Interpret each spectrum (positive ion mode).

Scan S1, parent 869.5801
{67.0545   16.1 C5H7+, 71.0857   26.9 C5H11+, 79.0544   17.7 C6H7+, 85.1012   19.0 C6H13+, 87.0441   40.0 C4H7O2+, 89.0597   100.0 C4H9O2+, 91.0542   20.1 C7H7+, 93.0698   19.8 C7H9+, 95.0855   17.1 C7H11+, 133.0859   54.6 C6H13O3+}
What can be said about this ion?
Ion C44H85O16+, likely [2M+H]+ of C22H42O8; structure open. This ion alone may not settle the call. Elutes at 6.8 min.

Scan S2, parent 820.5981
{57.0703   25.7 C4H9+, 71.0858   24.0 C5H11+, 73.0650   10.7 C4H9O+, 85.1012   16.1 C6H13+, 87.0441   14.8 C4H7O2+, 89.0597   100.0 C4H9O2+, 117.0909   9.9 C6H13O2+, 133.0858   44.9 C6H13O3+, 177.1120   13.4 C8H17O4+, 447.3469   3.9}
Identity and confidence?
Ion C40H86NO15+, likely [M+NH4]+ of C40H82O15; structure open. Elutes at 6.9 min.
Ranked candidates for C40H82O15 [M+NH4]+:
CCCCCCCCCCCCOCCOCCOCCOCCOCCOCCOCCOCCOCCOCCOCCOCCOCCOCCO, p=42%
something else, p=58%

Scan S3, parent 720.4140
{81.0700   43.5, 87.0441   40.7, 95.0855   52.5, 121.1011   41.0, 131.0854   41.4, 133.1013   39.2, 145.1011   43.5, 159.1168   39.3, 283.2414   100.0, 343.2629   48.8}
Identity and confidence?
Formula candidates: C35H62NO14+ 0.22. Small ions: 159.1168 C12H15+, 145.1011 C11H13+, 133.1013 C10H13+, 131.0854 C10H11+, 121.1011 C9H13+, 95.0855 C7H11+, 87.0441 C4H7O2+, 81.0700 C6H9+. Elutes at 6.9 min.

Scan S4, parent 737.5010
{57.0703   14.5 C4H9+, 71.0858   25.7 C5H11+, 73.0286   19.8 C3H5O2+, 85.1012   16.8 C6H13+, 87.0441   48.4 C4H7O2+, 89.0597   87.4 C4H9O2+, 103.0389   17.0 C4H7O3+, 121.0648   15.0 C8H9O+, 133.0858   45.3 C6H13O3+, 737.5018   100.0 precursor}
Best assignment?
Ion C36H74NaO13+, likely [M+Na]+ of C36H74O13; structure open. This ion alone may not settle the call. Elutes at 6.9 min.

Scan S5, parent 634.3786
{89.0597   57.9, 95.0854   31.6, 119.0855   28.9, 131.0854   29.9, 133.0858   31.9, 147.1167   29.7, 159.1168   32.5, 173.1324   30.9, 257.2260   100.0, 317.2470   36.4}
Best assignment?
Formula candidates: C31H56NO12+ 0.59. If C31H56NO12+: peaks explained: 317.2470 C21H33O2+, 257.2260 C19H29+, 173.1324 C13H17+, 159.1168 C12H15+, 147.1167 C11H15+, 133.0858 C6H13O3+, 131.0854 C10H11+, 119.0855 C9H11+, 95.0854 C7H11+, 89.0597 C4H9O2+. Elutes at 6.9 min.

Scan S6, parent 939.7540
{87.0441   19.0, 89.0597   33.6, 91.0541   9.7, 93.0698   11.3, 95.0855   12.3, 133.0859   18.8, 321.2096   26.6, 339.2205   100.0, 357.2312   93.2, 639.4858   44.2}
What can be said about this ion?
Small ions: 133.0859 C6H13O3+, 95.0855 C7H11+, 93.0698 C7H9+, 91.0541 C7H7+, 89.0597 C4H9O2+, 87.0441 C4H7O2+. Elutes at 6.9 min.

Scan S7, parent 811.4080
{67.0545   70.7 C5H7+, 79.0543   71.8 C6H7+, 81.0700   88.7 C6H9+, 89.0597   63.0 C4H9O2+, 91.0542   84.3 C7H7+, 93.0698   100.0 C7H9+, 95.0855   95.5 C7H11+, 105.0698   72.3 C8H9+, 119.0854   83.8 C9H11+, 131.0855   75.8 C10H11+}
Which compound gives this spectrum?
Ion C39H64NaO16+, likely [M+Na]+ of C39H64O16; structure open. This ion alone may not settle the call. Elutes at 6.9 min.

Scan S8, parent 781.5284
{57.0703   14.8 C4H9+, 71.0858   25.5 C5H11+, 73.0286   10.5 C3H5O2+, 85.1012   17.9 C6H13+, 87.0441   36.1 C4H7O2+, 89.0597   100.0 C4H9O2+, 121.0647   11.4 C8H9O+, 131.0703   8.1 C6H11O3+, 133.0858   53.5 C6H13O3+, 177.1121   14.6 C8H17O4+}
Best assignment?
Ion formula probably C38H78NaO14+. This ion alone may not settle the call. Elutes at 6.9 min.

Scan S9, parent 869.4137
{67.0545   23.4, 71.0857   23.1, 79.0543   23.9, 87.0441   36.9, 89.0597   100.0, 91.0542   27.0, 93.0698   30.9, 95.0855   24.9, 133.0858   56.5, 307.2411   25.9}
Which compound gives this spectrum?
Small ions: 133.0858 C6H13O3+, 95.0855 C7H11+, 93.0698 C7H9+, 91.0542 C7H7+, 89.0597 C4H9O2+, 87.0441 C4H7O2+, 79.0543 C6H7+, 71.0857 C5H11+, 67.0545 C5H7+. Elutes at 6.9 min.

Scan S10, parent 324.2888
{57.0703   17.0 C4H9+, 62.0604   100.0 C2H8NO+, 69.0702   14.6 C5H9+, 71.0857   12.7 C5H11+, 81.0700   23.1 C6H9+, 83.0856   12.9 C6H11+, 95.0855   19.8 C7H11+, 109.1011   12.0 C8H13+, 247.2423   11.7 C18H31+ (C2H7NO2 lost), 324.2893   13.2 precursor}
Identity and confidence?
Tentatively the lipid NAE 18:2 (C20H37NO2, [M+H]+). Elutes at 6.9 min.

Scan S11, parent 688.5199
{57.0703   24.5 C4H9+, 71.0858   25.6 C5H11+, 73.0650   9.2 C4H9O+, 85.1012   16.6 C6H13+, 87.0441   13.2 C4H7O2+, 89.0597   100.0 C4H9O2+, 97.1012   3.9, 117.0909   8.8 C6H13O2+, 133.0858   48.1 C6H13O3+, 177.1120   12.7 C8H17O4+}
What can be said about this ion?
Tentatively CCCCCCCCCCCCOCCOCCOCCOCCOCCOCCOCCOCCOCCOCCOCCO or a related isomer (C34H70O12, [M+NH4]+). Likely class: Organooxygen compounds. Elutes at 6.9 min.
Ranked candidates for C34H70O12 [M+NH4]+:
CCCCCCCCCCCCOCCOCCOCCOCCOCCOCCOCCOCCOCCOCCOCCO, p=57%
something else, p=43%

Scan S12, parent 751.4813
{57.0703   18.2 C4H9+, 71.0858   29.1 C5H11+, 85.1012   24.7 C6H13+, 87.0441   61.9 C4H7O2+, 89.0597   62.3 C4H9O2+, 103.0389   100.0 C4H7O3+, 121.0647   15.3 C8H9O+, 131.0703   16.3 C6H11O3+, 133.0858   32.7 C6H13O3+, 751.4840   16.9 precursor}
What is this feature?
Ion C36H72NaO14+, likely [M+Na]+ of C36H72O14; structure open. This ion alone may not settle the call. Elutes at 6.9 min.

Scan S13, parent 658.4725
{57.0703   27.1 C4H9+, 71.0857   28.8 C5H11+, 85.1012   22.0 C6H13+, 87.0441   30.4 C4H7O2+, 89.0597   54.2 C4H9O2+, 103.0389   100.0 C4H7O3+, 103.0752   9.4 C5H11O2+, 117.0909   8.6 C6H13O2+, 133.0858   19.2 C6H13O3+, 147.0651   9.0 C6H11O4+}
Best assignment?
Tentatively CCCCCCCCCCCCOCCOCCOCCOCCOCCOCCOCCOCCOCCOCC(=O)O or a related isomer (C32H64O12, [M+NH4]+). Likely class: Carboxylic acids and derivatives. Elutes at 6.9 min.
Ranked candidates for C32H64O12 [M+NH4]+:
CCCCCCCCCCCCOCCOCCOCCOCCOCCOCCOCCOCCOCCOCC(=O)O, p=70%
something else, p=30%

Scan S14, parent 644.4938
{57.0703   26.7 C4H9+, 71.0858   24.4 C5H11+, 73.0650   7.8 C4H9O+, 85.1012   18.3 C6H13+, 87.0441   9.8 C4H7O2+, 89.0597   100.0 C4H9O2+, 117.0909   7.3 C6H13O2+, 133.0858   47.6 C6H13O3+, 177.1120   14.0 C8H17O4+, 257.2474   4.4 C16H33O2+}
Which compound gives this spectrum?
Tentatively CCCCCCCCCCCCOCCOCCOCCOCCOCCOCCOCCOCCOCCOCCO or a related isomer (C32H66O11, [M+NH4]+). Likely class: Organooxygen compounds. Elutes at 6.9 min.
Ranked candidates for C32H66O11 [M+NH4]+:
CCCCCCCCCCCCOCCOCCOCCOCCOCCOCCOCCOCCOCCOCCO, p=54%
something else, p=46%

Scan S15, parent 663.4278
{57.0703   6.0 C4H9+, 71.0858   9.9 C5H11+, 85.1012   7.6 C6H13+, 87.0441   21.3 C4H7O2+, 89.0597   22.4 C4H9O2+, 103.0389   29.2 C4H7O3+, 121.0648   5.5 C8H9O+, 133.0858   12.4 C6H13O3+, 605.4233   15.2, 663.4296   100.0 precursor}
Which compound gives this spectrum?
Ion C32H64NaO12+, likely [M+Na]+ of C32H64O12; structure open. Likely class: Carboxylic acids and derivatives. This ion alone may not settle the call. Elutes at 6.9 min.

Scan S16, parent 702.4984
{57.0703   37.0 C4H9+, 71.0858   37.6 C5H11+, 73.0650   13.6 C4H9O+, 85.1012   26.4 C6H13+, 87.0441   70.1 C4H7O2+, 89.0597   85.4 C4H9O2+, 103.0389   100.0 C4H7O3+, 117.0908   11.2 C6H13O2+, 133.0858   37.2 C6H13O3+, 177.1121   11.6 C8H17O4+}
Identity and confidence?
Tentatively CCCCCCCCCCCCOCCOCCOCCOCCOCCOCCOCCOCCOCCOCCOCC(=O)O or a related isomer (C34H68O13, [M+NH4]+). Elutes at 6.9 min.
Ranked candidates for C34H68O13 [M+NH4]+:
CCCCCCCCCCCCOCCOCCOCCOCCOCCOCCOCCOCCOCCOCCOCC(=O)O, p=53%
something else, p=47%

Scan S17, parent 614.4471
{57.0703   31.6 C4H9+, 59.0495   11.5 C3H7O+, 71.0858   34.7 C5H11+, 85.1012   24.2 C6H13+, 87.0441   38.2 C4H7O2+, 89.0597   64.1 C4H9O2+, 103.0389   100.0 C4H7O3+, 103.0753   12.2 C5H11O2+, 133.0858   26.1 C6H13O3+, 147.0651   11.1 C6H11O4+}
Annotation?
[M+NH4]+ of C30H60O11; probably CCCCCCCCCCCCOCCOCCOCCOCCOCCOCCOCCOCCOCC(=O)O or a near isomer. Likely class: Carboxylic acids and derivatives. Elutes at 6.9 min.
Ranked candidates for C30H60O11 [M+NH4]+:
CCCCCCCCCCCCOCCOCCOCCOCCOCCOCCOCCOCCOCC(=O)O, p=73%
something else, p=27%

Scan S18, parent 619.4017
{71.0858   21.0 C5H11+, 85.1012   17.7 C6H13+, 87.0441   44.0 C4H7O2+, 89.0597   44.2 C4H9O2+, 103.0389   43.2 C4H7O3+, 121.0647   14.3 C8H9O+, 131.0701   12.2 C6H11O3+, 133.0859   24.5 C6H13O3+, 561.3967   16.0 C28H58NaO9+ (C2H2O2 lost), 619.4028   100.0 precursor}
What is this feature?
Tentatively CCCCCCCCCCCCOCCOCCOCCOCCOCCOCCOCCOCCOCC(=O)O or a related isomer (C30H60O11, [M+Na]+). This ion alone may not settle the call. Elutes at 6.9 min.

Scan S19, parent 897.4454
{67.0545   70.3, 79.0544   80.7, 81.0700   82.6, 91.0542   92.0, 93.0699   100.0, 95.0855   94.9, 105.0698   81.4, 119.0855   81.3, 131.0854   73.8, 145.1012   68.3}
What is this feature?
Small ions: 145.1012 C11H13+, 131.0854 C10H11+, 119.0855 C9H11+, 105.0698 C8H9+, 95.0855 C7H11+, 93.0699 C7H9+, 91.0542 C7H7+, 81.0700 C6H9+, 79.0544 C6H7+, 67.0545 C5H7+. Elutes at 6.9 min.

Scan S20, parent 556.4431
{57.0703   25.6 C4H9+, 71.0858   24.0 C5H11+, 73.0650   7.4 C4H9O+, 85.1012   18.5 C6H13+, 87.0440   5.2 C4H7O2+, 89.0597   100.0 C4H9O2+, 117.0909   5.4 C6H13O2+, 133.0858   48.0 C6H13O3+, 177.1121   14.2 C8H17O4+, 257.2476   5.3 C16H33O2+}
What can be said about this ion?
[M+NH4]+ of C28H58O9; probably Octaethylene glycol monododecyl ether, CCCCCCCCCCCCOCCOCCOCCOCCOCCOCCOCCOCCO or a near isomer. Likely class: Organooxygen compounds. Elutes at 6.9 min.
Ranked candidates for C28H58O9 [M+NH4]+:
Octaethylene glycol monododecyl ether, CCCCCCCCCCCCOCCOCCOCCOCCOCCOCCOCCOCCO, p=74%
something else, p=26%

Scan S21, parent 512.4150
{57.0703   25.4 C4H9+, 71.0857   24.6 C5H11+, 73.0650   6.4 C4H9O+, 85.1012   18.9 C6H13+, 89.0597   100.0 C4H9O2+, 117.0909   4.9 C6H13O2+, 133.0858   47.9 C6H13O3+, 177.1120   13.6 C8H17O4+, 327.2007   4.8 C14H31O8+, 495.3887   5.6 C26H55O8+ (NH3 lost)}
Best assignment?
Tentatively Dodecylheptaglycol, CCCCCCCCCCCCOCCOCCOCCOCCOCCOCCOCCO or a related isomer (C26H54O8, [M+NH4]+). Likely class: Organooxygen compounds. Elutes at 7.0 min.
Ranked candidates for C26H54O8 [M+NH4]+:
Dodecylheptaglycol, CCCCCCCCCCCCOCCOCCOCCOCCOCCOCCOCCO, p=54%
something else, p=46%

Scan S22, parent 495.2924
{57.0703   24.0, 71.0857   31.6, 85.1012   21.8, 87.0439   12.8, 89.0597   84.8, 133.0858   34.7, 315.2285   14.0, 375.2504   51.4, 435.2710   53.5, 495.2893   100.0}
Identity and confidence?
Formula candidates: C25H44NaO8+ 0.17. Losses from the precursor: C2H4O2 to 435.2710, C6H12O6 to 315.2285. Small ions: 133.0858 C6H13O3+, 89.0597 C4H9O2+, 87.0439 C4H7O2+, 85.1012 C6H13+, 71.0857 C5H11+, 57.0703 C4H9+. Elutes at 7.0 min.

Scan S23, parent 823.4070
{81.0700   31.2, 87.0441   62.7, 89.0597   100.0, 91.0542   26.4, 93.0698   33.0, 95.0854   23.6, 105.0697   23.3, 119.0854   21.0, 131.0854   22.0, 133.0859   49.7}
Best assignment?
Small ions: 133.0859 C6H13O3+, 131.0854 C10H11+, 119.0854 C9H11+, 105.0697 C8H9+, 95.0854 C7H11+, 93.0698 C7H9+, 91.0542 C7H7+, 89.0597 C4H9O2+, 87.0441 C4H7O2+, 81.0700 C6H9+. Elutes at 7.0 min.

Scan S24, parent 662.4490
{57.0703   15.0 C4H9+, 71.0857   23.2 C5H11+, 85.1012   22.4 C6H13+, 87.0441   63.0 C4H7O2+, 89.0597   43.9 C4H9O2+, 103.0389   100.0 C4H7O3+, 121.0647   17.8 C8H9O+, 131.0701   16.3 C6H11O3+, 133.0858   24.5 C6H13O3+, 305.2469   15.0 C20H33O2+}
What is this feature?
Ion formula probably C34H64NO11+. This scan alone may not settle the call. Elutes at 7.0 min.
Ranked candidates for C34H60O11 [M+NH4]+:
CCCCCCCCCc1ccc(OCCOCCOCCOCCOCCOCCOCCOCCOCCC(=O)O)cc1, p=19%
CCCCCCCCCc1ccc(OCCOCCOCCOCCOCCOCCOCCOCCOCC(=O)OC)cc1, p=4%
something else, p=77%

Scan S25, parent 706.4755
{57.0703   17.1 C4H9+, 71.0857   25.1 C5H11+, 85.1012   24.7 C6H13+, 87.0440   61.4 C4H7O2+, 89.0597   51.0 C4H9O2+, 103.0389   100.0 C4H7O3+, 121.0647   15.1 C8H9O+, 131.0703   15.2 C6H11O3+, 133.0858   31.4 C6H13O3+, 305.2468   16.5 C20H33O2+}
Best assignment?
Ion formula probably C36H68NO12+. This scan alone may not settle the call. Elutes at 7.0 min.
Ranked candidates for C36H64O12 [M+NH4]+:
CCCCCCCCCc1ccc(OCCOCCOCCOCCOCCOCCOCCOCCOCCOCCOC=O)cc1 (in silico), p=9%
CCCCCCCCCc1ccc(OCCOCCOCCOCCOCCOCCOCCOCCOCCOCC(=O)OC)cc1, p=5%
CCCCCCCCCc1ccc(OCCOCCOCCOCCOCCOCCOCCOCCOCCOCCC(=O)O)cc1, p=5%
something else, p=81%

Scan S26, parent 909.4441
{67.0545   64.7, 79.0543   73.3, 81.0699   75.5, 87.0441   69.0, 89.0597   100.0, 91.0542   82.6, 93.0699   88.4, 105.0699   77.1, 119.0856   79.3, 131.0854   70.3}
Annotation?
Small ions: 131.0854 C10H11+, 119.0856 C9H11+, 105.0699 C8H9+, 93.0699 C7H9+, 91.0542 C7H7+, 89.0597 C4H9O2+, 87.0441 C4H7O2+, 81.0699 C6H9+, 79.0543 C6H7+, 67.0545 C5H7+. Elutes at 7.0 min.

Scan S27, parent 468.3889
{57.0703   29.2 C4H9+, 71.0857   25.8 C5H11+, 85.1012   19.0 C6H13+, 89.0597   100.0, 133.0858   43.9, 177.1120   13.1, 205.1950   5.8 C15H25+, 257.2472   5.7 C16H33O2+, 283.1743   9.0 C12H27O7+, 451.3625   10.9 C24H51O7+ (NH3 lost)}
What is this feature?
Tentatively Hexaethylene glycol monododecyl ether, CCCCCCCCCCCCOCCOCCOCCOCCOCCOCCO or a related isomer (C24H50O7, [M+NH4]+). Likely class: Organooxygen compounds. Elutes at 7.0 min.
Ranked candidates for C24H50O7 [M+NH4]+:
Hexaethylene glycol monododecyl ether, CCCCCCCCCCCCOCCOCCOCCOCCOCCOCCO, p=56%
something else, p=44%

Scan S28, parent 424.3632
{57.0703   26.6 C4H9+, 71.0858   25.5 C5H11+, 73.0650   4.6 C4H9O+, 85.0285   12.2 C4H5O2+, 85.1012   19.1 C6H13+, 89.0597   100.0, 133.0859   49.1, 177.1121   9.1, 239.1488   14.4 C10H23O6+, 407.3368   16.0 C22H47O6+ (NH3 lost)}
Which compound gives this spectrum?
Tentatively Laureth-5, CCCCCCCCCCCCOCCOCCOCCOCCOCCO or a related isomer (C22H46O6, [M+NH4]+). Likely class: Organooxygen compounds. Elutes at 7.0 min.
Ranked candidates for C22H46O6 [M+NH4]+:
Laureth-5, CCCCCCCCCCCCOCCOCCOCCOCCOCCO, p=69%
CCCCCC(C)CCCCCOCCOCCOCCOCCOCCO, p=7%
CCCCCCCCC(C)CCOCCOCCOCCOCCOCCO, p=6%
CCCCCCC(C)CCCCOCCOCCOCCOCCOCCO, p=3%
something else, p=15%

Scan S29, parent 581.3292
{81.0700   25.9 C6H9+, 87.0441   39.1 C4H7O2+, 89.0597   45.1 C4H9O2+, 95.0855   28.7 C7H11+, 115.0753   25.9 C6H11O2+, 133.0859   23.6 C6H13O3+, 401.2660   48.8 C23H38NaO4+, 461.2864   54.3 C25H42NaO6+, 521.3077   59.5 C27H46NaO8+ (C2H4O2 lost), 581.3291   100.0 precursor}
Identity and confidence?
Ion formula probably C29H50NaO10+. This ion alone may not settle the call. Elutes at 7.0 min.

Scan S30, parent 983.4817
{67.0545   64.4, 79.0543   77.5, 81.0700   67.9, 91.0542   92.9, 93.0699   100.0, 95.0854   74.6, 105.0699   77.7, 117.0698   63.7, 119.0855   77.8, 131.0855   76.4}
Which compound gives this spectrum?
Small ions: 131.0855 C10H11+, 119.0855 C9H11+, 117.0698 C9H9+, 105.0699 C8H9+, 95.0854 C7H11+, 93.0699 C7H9+, 91.0542 C7H7+, 81.0700 C6H9+, 79.0543 C6H7+, 67.0545 C5H7+. Elutes at 7.0 min.

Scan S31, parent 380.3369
{57.0703   26.7 C4H9+, 71.0858   24.6 C5H11+, 85.1012   16.2 C6H13+, 89.0597   100.0, 107.0702   6.7 C4H11O3+, 133.0858   39.1, 151.0964   5.3 C6H15O4+, 177.1120   9.5, 195.1226   29.4 C8H19O5+, 363.3105   28.3 C20H43O5+ (NH3 lost)}
What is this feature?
[M+NH4]+ of C20H42O5; probably 3,6,9,12-Tetraoxatetracosan-1-ol, CCCCCCCCCCCCOCCOCCOCCOCCO or a near isomer. Likely class: Organooxygen compounds. Elutes at 7.0 min.
Ranked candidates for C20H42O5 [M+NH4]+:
3,6,9,12-Tetraoxatetracosan-1-ol, CCCCCCCCCCCCOCCOCCOCCOCCO, p=80%
2-[2-[2-[2-(5-methylundecoxy)ethoxy]ethoxy]ethoxy]ethanol, CCCCCCC(C)CCCCOCCOCCOCCOCCO, p=5%
something else, p=15%

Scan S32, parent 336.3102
{57.0703   27.5 C4H9+, 71.0858   23.7 C5H11+, 73.0650   2.2, 85.1012   17.1 C6H13+, 89.0597   100.0, 97.1011   2.0, 107.0702   5.7 C4H11O3+, 133.0858   25.1, 151.0965   58.2 C6H15O4+, 319.2837   15.6 C18H39O4+ (NH3 lost)}
Which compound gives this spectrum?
[M+NH4]+ of C18H38O4; probably Triethylene Glycol Monododecyl Ether, CCCCCCCCCCCCOCCOCCOCCO or a near isomer. Likely class: Organooxygen compounds. Elutes at 7.0 min.
Ranked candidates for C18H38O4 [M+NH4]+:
Triethylene Glycol Monododecyl Ether, CCCCCCCCCCCCOCCOCCOCCO, p=71%
2-[2-[2-(10-methylundecoxy)ethoxy]ethoxy]ethanol, CC(C)CCCCCCCCCOCCOCCOCCO, p=6%
2-[2-[2-(3-methylundecoxy)ethoxy]ethoxy]ethanol, CCCCCCCCC(C)CCOCCOCCOCCO, p=5%
2-[2-[2-(9-methylundecoxy)ethoxy]ethoxy]ethanol, CCC(C)CCCCCCCCOCCOCCOCCO, p=4%
2-[2-[2-(5-methylundecoxy)ethoxy]ethoxy]ethanol, CCCCCCC(C)CCCCOCCOCCOCCO, p=3%
something else, p=11%

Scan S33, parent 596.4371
{57.0703   4.1 C4H9+, 69.0701   3.8, 71.0858   4.9 C5H11+, 87.0441   6.3 C4H7O2+, 89.0597   18.4 C4H9O2+, 127.0753   9.5 C7H11O2+, 133.0858   8.4 C6H13O3+, 209.1899   10.8 C14H25O+, 253.2159   100.0 C16H29O2+, 254.2191   6.0}
What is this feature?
Ion C30H62NO10+, likely [M+NH4]+ of C30H58O10; structure open. Elutes at 7.0 min.
Ranked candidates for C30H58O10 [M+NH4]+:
CCCCCCCCCCCC=CC(=O)OCCOCCOCCOCCOCCOCCOCCOCCO (in silico), p=10%
something else, p=90%

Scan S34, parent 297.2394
{57.0703   14.6 C4H9+, 81.0700   14.0 C6H9+, 95.0855   14.6 C7H11+, 97.1011   10.2 C7H13+, 109.1011   11.4 C8H13+, 135.1166   11.0 C10H15+, 219.2106   10.6 C16H27+ (H7NaO3 lost), 232.9280   25.1, 250.9380   14.6, 297.2395   100.0 precursor}
Which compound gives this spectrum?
The ion is C16H34NaO3+. This ion alone may not settle the call. Elutes at 7.0 min.

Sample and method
Species: Homo sapiens
Acquired on: Q Exactive
Study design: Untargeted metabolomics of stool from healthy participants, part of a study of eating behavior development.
Method: C18 RP-UHPLC, Q Exactive, positive mode
Clinical group: healthy
Extract: ethanol-water (9:1)
Material: stool
Dataset: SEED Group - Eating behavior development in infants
